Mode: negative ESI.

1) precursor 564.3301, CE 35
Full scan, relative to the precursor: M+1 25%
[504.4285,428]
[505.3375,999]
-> Tentative composition C27H51NO9P-. A better scan would help confirm this. Retention 85.3 min.

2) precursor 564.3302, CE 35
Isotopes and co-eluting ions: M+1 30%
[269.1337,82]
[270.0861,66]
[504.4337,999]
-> Tentative composition C27H51NO9P-. Much of the strong signal is not assigned to this ion. Retention 86.0 min.

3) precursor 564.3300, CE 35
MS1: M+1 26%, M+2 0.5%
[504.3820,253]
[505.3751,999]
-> Tentative composition C27H51NO9P-. A better scan would help confirm this. Much of the strong signal is not assigned to this ion. Retention 85.3 min.

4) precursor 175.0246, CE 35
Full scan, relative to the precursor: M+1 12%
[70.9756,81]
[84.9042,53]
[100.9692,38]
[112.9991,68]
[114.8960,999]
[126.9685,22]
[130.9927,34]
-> Tentative composition C6H7O6-. A better scan would help confirm this. Much of the strong signal is not assigned to this ion. Retention 87.0 min.

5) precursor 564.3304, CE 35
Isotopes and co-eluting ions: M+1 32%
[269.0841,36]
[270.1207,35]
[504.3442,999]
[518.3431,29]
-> Tentative composition C27H51NO9P-. A better scan would help confirm this. Retention 85.6 min.

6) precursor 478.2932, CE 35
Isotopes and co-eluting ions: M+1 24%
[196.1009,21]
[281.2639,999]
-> Tentative composition C23H45NO7P-. A better scan would help confirm this. Retention 86.3 min.

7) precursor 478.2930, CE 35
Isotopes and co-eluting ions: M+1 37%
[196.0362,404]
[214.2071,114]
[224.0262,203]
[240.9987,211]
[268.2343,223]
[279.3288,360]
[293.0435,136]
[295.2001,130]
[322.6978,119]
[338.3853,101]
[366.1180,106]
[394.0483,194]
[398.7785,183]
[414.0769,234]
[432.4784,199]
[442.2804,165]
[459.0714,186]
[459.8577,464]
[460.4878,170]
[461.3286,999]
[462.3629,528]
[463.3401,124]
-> Tentative composition C23H45NO7P-. A better scan would help confirm this. Much of the strong signal is not assigned to this ion. Retention 86.2 min.

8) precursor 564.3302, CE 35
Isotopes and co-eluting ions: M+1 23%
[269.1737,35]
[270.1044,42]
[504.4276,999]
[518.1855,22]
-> Tentative composition C27H51NO9P-. A better scan would help confirm this. Much of the strong signal is not assigned to this ion. Retention 85.5 min.

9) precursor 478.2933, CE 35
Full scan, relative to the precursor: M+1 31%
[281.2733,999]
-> Tentatively the lipid LPE 18:1 (C23H46NO7P, [M-H]-). A better scan would help confirm this. Retention 86.4 min.

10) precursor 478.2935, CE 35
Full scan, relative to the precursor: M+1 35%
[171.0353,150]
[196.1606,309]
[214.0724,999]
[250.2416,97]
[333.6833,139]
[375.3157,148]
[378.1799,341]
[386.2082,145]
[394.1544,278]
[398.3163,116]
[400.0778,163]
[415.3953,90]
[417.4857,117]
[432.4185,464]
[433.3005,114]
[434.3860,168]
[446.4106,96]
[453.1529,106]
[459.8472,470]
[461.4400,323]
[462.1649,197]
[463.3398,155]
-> Tentative composition C23H45NO7P-. Much of the strong signal is not assigned to this ion. Retention 85.3 min.

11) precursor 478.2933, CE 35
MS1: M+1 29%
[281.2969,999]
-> Tentative composition C23H45NO7P-. A better scan would help confirm this. Retention 86.5 min.

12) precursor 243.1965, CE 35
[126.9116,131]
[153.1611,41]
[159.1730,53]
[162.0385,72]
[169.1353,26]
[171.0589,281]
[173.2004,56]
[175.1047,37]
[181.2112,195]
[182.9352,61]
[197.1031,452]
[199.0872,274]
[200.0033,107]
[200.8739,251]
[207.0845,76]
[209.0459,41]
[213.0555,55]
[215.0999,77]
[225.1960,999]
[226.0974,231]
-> Tentative composition C14H27O3-. Much of the strong signal is not assigned to this ion. Retention 86.3 min.

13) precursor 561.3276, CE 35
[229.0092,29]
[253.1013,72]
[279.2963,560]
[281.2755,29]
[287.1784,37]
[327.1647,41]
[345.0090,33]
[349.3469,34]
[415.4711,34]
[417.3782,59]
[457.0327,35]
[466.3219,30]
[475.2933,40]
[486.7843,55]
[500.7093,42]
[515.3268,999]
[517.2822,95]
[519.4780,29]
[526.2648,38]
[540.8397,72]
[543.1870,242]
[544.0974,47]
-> Tentative composition C28H49O11-. The spectrum may be mixed. Retention 86.8 min.

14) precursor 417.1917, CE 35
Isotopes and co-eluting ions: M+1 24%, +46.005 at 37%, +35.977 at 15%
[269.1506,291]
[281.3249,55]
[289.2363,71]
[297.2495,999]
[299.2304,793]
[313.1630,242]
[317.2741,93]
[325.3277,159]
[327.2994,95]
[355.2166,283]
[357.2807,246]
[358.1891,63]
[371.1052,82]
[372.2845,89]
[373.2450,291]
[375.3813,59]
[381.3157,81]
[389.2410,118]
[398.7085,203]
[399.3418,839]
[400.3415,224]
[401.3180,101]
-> Tentative composition C23H29O7-. Much of the strong signal is not assigned to this ion. Retention 86.8 min.

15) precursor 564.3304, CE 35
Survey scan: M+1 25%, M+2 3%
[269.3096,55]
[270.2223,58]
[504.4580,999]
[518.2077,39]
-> Tentative composition C27H51NO9P-. A better scan would help confirm this. Much of the strong signal is not assigned to this ion. Retention 85.6 min.

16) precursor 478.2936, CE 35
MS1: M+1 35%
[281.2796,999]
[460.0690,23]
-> Tentative composition C23H45NO7P-. A better scan would help confirm this. Retention 86.3 min.

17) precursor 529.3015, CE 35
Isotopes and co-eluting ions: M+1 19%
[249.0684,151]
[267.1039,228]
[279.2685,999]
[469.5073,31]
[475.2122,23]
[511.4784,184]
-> Candidate ion formulas, none certain: C22H50N4O4PS2- (score 0.17, explains 66%). Retention 85.2 min.

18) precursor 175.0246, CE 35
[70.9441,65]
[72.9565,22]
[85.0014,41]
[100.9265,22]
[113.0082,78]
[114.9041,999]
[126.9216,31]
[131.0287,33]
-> Tentative composition C6H7O6-. A better scan would help confirm this. Much of the strong signal is not assigned to this ion. Retention 87.0 min.

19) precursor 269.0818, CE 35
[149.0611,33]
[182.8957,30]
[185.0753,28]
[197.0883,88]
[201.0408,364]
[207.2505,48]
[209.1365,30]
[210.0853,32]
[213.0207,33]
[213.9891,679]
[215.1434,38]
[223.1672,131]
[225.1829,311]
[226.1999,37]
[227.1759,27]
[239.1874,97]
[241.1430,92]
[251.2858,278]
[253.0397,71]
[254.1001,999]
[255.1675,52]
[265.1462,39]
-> Tentative composition C16H13O4-. A better scan would help confirm this. Much of the strong signal is not assigned to this ion. Retention 86.6 min.

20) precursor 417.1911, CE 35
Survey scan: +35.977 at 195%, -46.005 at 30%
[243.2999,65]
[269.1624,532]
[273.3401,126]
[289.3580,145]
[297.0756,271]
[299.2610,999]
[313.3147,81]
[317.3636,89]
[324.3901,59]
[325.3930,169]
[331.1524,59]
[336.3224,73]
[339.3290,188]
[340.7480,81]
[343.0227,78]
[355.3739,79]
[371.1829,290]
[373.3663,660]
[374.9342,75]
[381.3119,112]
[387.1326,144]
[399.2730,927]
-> Tentative composition C23H29O7-. Much of the strong signal is not assigned to this ion. Retention 86.3 min.

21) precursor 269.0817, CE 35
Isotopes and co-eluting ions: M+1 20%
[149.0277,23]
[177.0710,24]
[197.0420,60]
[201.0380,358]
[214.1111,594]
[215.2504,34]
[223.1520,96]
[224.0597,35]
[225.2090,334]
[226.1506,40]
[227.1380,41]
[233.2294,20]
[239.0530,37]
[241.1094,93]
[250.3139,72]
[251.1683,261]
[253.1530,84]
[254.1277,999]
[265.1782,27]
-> Tentative composition C16H13O4-. A better scan would help confirm this. Much of the strong signal is not assigned to this ion. Retention 86.6 min.

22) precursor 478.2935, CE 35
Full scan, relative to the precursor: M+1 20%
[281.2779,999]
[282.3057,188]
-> Tentative composition C23H45NO7P-. A better scan would help confirm this. Retention 86.9 min.

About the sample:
Listed for the study as a whole: Petroselinum crispum, blank sample
Instrument: LTQ-FT (Thermo Fisher Scientific)
This injection: cultivar: Paramount; organism: Petroselinum crispum; treatment: cultivation shelf grown, 34S labeled; tissue: root
Project: LC-MS analysis of parsley
Repository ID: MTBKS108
